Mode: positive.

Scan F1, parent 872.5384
strong (>30%): 184.0737
medium (5-30%): 86.0971 [C5H12N+] 91.9309 125.0000
weak (<5%): 144.1755 179.9051 184.1326 185.0772 291.9861 342.6848
Call: Best ion formula, uncertain: C47H80NNaO10P+. Another ion of the same compound would help confirm this. Estimated probability 0.88. Observed at 10.3 min.

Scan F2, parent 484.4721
strong (>30%): 200.2013 [C12H26NO+] 311.2949 [C20H39O2+] 484.4731 [C30H62NO3+ precursor]
medium (5-30%): 57.0708 [C4H9+] 59.0613 70.0660 71.0863 [C5H11+] 85.1020 [C6H13+] 88.0764 102.0919 201.2049 218.2123 [C12H28NO2+] 312.2979
weak (<5%): 67.0551 69.0706 81.0707 83.0862 95.0861 101.0602 [C5H9O2+] 111.0445 129.0551 147.0653
Call: Best ion formula, uncertain: C30H62NO3+. This scan alone may not settle the call. Estimated probability 0.79. Observed at 10.3 min.

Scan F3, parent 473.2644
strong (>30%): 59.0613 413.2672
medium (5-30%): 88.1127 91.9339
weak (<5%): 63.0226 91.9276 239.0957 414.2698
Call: By mass alone: 88.1127 C5H14N+, 59.0613 C2H7N2+. Tentative formulas, best first: C26H37N2O6+ (score 0.22, explains 75%). Observed at 10.3 min.

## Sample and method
Organism: Homo sapiens
Mass spectrometer: Q-Exactive
Preparation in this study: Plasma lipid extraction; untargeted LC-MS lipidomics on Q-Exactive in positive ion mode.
Material: plasma
Clinical group: early-stage lung cancer
Method: positive mode LC-MS, Q-Exactive
Dataset: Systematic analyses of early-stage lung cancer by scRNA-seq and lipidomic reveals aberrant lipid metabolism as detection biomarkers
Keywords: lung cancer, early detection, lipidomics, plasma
